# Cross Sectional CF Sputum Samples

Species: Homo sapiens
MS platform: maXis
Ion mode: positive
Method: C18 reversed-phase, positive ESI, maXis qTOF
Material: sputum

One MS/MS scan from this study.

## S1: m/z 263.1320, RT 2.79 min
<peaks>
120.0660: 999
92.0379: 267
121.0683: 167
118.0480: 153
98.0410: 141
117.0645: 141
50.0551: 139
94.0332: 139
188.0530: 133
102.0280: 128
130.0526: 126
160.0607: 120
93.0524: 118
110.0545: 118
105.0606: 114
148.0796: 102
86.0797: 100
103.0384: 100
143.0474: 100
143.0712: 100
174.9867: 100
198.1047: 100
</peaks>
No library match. No confident formula.
